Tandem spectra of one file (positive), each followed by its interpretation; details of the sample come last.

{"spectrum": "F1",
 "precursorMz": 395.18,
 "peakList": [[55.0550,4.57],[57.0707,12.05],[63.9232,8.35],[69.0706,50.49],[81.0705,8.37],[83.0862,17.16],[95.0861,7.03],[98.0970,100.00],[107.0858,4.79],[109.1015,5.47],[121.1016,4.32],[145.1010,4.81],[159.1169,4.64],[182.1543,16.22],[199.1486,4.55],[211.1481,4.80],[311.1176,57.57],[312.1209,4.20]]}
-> Fragments with one fitting formula: 109.1015 C8H13+, 98.0970 C6H12N+, 95.0861 C7H11+, 83.0862 C6H11+, 81.0705 C6H9+, 69.0706 C5H9+, 57.0707 C4H9+. No confident formula. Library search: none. Eluted at 8.2 min.

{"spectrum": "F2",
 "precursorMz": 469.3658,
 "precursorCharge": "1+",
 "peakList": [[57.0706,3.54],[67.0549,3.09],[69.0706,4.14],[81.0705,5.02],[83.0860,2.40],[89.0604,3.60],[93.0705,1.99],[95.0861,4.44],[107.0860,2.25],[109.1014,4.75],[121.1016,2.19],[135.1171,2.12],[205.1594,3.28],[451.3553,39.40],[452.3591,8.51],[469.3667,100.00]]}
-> Fragments with one fitting formula: 135.1171 C10H15+, 109.1014 C8H13+, 107.0860 C8H11+, 95.0861 C7H11+, 93.0705 C7H9+, 89.0604 C4H9O2+, 83.0860 C6H11+, 81.0705 C6H9+, 69.0706 C5H9+, 67.0549 C5H7+, 57.0706 C4H9+. No confident formula. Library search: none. Eluted at 8.2 min.

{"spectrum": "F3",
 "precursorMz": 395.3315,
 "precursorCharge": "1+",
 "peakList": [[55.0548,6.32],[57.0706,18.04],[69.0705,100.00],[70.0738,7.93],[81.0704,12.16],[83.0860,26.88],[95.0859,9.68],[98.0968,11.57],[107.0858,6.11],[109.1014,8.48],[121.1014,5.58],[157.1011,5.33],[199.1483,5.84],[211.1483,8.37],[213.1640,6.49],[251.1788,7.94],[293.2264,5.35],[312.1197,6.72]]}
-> Fragments with one fitting formula: 157.1011 C12H13+, 109.1014 C8H13+, 107.0858 C8H11+, 98.0968 C6H12N+, 95.0859 C7H11+, 83.0860 C6H11+, 81.0704 C6H9+, 69.0705 C5H9+, 57.0706 C4H9+, 55.0548 C4H7+. No confident formula. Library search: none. Eluted at 8.2 min.

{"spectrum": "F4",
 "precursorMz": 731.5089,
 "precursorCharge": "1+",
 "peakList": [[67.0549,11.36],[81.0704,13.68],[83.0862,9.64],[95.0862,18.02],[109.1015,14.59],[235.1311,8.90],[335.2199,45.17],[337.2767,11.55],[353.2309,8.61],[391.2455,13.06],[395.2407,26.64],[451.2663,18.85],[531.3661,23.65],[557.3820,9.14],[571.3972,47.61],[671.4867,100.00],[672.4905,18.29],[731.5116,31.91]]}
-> Fragments with one fitting formula: 109.1015 C8H13+, 95.0862 C7H11+, 83.0862 C6H11+, 81.0704 C6H9+, 67.0549 C5H7+. No confident formula. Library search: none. Eluted at 8.2 min.

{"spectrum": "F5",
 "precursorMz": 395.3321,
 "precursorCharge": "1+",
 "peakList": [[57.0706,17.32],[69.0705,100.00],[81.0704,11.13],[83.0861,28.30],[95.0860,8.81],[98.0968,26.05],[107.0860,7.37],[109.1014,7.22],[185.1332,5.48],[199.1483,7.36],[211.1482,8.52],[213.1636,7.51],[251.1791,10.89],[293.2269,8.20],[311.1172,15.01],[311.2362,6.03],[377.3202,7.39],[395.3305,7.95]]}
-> Fragments with one fitting formula: 109.1014 C8H13+, 107.0860 C8H11+, 98.0968 C6H12N+, 95.0860 C7H11+, 83.0861 C6H11+, 81.0704 C6H9+, 69.0705 C5H9+, 57.0706 C4H9+. No confident formula. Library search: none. Eluted at 8.2 min.

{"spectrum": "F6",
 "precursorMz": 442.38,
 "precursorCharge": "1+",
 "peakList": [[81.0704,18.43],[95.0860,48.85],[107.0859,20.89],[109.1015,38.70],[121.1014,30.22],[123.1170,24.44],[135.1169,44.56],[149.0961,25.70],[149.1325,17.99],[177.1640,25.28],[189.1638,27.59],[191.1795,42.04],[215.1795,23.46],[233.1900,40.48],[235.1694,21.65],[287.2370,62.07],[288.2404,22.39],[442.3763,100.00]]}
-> Fragments with one fitting formula: 149.1325 C11H17+, 135.1169 C10H15+, 123.1170 C9H15+, 109.1015 C8H13+, 107.0859 C8H11+, 95.0860 C7H11+, 81.0704 C6H9+. No confident formula. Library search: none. Eluted at 8.2 min.

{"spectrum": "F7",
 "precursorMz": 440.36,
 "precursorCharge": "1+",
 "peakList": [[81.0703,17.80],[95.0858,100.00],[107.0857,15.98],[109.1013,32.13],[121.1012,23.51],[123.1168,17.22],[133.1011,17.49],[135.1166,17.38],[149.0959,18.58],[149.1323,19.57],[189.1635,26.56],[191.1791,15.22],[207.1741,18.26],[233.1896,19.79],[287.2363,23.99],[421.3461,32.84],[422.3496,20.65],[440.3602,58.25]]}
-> Tentative composition C30H47O2+. The selected precursor is its M+1 isotope peak. (p = 0.81). Eluted at 8.3 min.

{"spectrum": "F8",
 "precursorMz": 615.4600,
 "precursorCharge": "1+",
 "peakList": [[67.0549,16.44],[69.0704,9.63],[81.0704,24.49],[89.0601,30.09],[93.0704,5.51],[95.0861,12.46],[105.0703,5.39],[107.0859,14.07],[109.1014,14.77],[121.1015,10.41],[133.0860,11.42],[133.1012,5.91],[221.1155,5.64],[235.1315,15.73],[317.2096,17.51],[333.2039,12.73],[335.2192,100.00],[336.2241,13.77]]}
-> Fragments with one fitting formula: 133.1012 C10H13+, 133.0860 C6H13O3+, 109.1014 C8H13+, 107.0859 C8H11+, 105.0703 C8H9+, 95.0861 C7H11+, 93.0704 C7H9+, 89.0601 C4H9O2+, 81.0704 C6H9+, 69.0704 C5H9+, 67.0549 C5H7+. No confident formula. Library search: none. Eluted at 8.3 min.

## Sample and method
Source: Euphorbiaceae
Instrument: Q-Exactive Plus
Preparation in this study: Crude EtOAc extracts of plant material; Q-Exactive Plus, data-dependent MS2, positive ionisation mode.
Run details: material: plant crude extract; extract: ethyl acetate; setting: New Caledonia; method: Q-Exactive Plus, ddMS2, positive mode
Title: New Caledonian Euphorbiaceae part1
